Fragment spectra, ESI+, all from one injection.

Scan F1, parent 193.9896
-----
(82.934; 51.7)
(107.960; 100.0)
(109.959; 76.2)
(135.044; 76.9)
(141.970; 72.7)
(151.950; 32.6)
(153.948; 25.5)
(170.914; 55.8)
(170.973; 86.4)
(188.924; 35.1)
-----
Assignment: Likely inorganic or metal-containing ion. Eluted at 109 s.

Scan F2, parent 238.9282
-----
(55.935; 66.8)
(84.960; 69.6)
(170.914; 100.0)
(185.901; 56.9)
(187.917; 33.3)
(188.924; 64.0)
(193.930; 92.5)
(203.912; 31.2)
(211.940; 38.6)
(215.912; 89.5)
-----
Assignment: Likely inorganic or metal-containing ion. Eluted at 109 s.

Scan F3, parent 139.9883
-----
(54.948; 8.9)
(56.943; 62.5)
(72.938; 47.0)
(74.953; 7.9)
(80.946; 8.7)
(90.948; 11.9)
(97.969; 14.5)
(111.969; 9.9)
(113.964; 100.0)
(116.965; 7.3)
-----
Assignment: Likely inorganic or metal-containing ion. Eluted at 109 s.

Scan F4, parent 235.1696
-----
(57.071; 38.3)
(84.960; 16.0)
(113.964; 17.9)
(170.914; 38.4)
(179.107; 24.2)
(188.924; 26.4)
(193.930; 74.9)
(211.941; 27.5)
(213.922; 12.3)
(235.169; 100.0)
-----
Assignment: Likely formula C15H22O2 ([M+H]+, ion C15H23O2+). Much of the strong signal is not assigned to this ion. Eluted at 108 s.

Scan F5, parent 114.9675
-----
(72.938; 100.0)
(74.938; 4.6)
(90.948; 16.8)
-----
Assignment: Likely inorganic or metal-containing ion. Eluted at 108 s.

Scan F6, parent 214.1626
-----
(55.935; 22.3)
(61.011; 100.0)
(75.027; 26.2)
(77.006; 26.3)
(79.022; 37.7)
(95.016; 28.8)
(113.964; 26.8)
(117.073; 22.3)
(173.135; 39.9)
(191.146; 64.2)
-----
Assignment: Ion formula probably C12H24NS+. The call may need more than this one scan. Eluted at 106 s.

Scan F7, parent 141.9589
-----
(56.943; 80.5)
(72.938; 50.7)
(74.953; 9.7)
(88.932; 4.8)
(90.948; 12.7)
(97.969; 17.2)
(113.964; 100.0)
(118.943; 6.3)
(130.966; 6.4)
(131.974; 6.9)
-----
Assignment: Likely inorganic or metal-containing ion. Eluted at 106 s.

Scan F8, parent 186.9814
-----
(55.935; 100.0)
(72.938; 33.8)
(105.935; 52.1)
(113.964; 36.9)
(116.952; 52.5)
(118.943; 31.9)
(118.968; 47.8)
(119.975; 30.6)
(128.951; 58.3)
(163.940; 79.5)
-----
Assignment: Likely inorganic or metal-containing ion. Eluted at 107 s.

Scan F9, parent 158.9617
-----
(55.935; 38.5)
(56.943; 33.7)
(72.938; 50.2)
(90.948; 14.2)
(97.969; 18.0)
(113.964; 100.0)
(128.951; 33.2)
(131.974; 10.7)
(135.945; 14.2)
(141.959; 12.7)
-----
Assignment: Likely inorganic or metal-containing ion. Eluted at 109 s.

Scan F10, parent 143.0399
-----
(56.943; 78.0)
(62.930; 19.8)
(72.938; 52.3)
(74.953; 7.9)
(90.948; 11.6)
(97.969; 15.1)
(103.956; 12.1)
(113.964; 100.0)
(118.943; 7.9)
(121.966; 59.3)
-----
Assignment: Likely inorganic or metal-containing ion. Eluted at 106 s.

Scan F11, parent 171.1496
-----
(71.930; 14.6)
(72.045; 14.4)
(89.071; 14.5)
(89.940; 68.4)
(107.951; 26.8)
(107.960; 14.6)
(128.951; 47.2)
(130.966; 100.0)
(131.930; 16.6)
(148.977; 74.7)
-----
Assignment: Ion formula probably C9H19N2O+. A better scan would help confirm this. Much of the strong signal is not assigned to this ion. Eluted at 108 s.

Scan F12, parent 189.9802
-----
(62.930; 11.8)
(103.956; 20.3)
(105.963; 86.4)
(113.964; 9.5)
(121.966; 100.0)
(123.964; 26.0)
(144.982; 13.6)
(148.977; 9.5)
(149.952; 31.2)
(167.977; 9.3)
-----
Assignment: Likely inorganic or metal-containing ion. Eluted at 107 s.

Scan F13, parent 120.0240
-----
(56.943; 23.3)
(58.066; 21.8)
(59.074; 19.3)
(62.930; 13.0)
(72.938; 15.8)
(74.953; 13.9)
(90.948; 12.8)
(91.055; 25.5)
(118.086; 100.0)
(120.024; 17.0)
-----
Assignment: Likely inorganic or metal-containing ion. A better scan would help confirm this. Eluted at 106 s.

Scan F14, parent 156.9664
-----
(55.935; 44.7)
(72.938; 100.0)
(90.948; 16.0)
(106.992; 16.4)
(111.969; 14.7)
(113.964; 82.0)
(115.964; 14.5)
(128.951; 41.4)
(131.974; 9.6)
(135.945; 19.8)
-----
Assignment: Likely inorganic or metal-containing ion. Eluted at 109 s.

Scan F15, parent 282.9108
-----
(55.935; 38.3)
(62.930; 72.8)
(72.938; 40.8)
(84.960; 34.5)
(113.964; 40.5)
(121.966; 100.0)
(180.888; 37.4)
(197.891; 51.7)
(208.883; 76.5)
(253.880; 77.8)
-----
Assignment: Likely inorganic or metal-containing ion. Eluted at 108 s.

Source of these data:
MS platform: Q Exactive Plus
Study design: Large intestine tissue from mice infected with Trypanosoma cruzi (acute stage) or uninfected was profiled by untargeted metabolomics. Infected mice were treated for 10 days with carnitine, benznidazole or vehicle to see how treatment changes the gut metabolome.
Sample metadata: run type: standard; method: C8 reverse phase, positive mode ddMS2, Q Exactive Plus
Study: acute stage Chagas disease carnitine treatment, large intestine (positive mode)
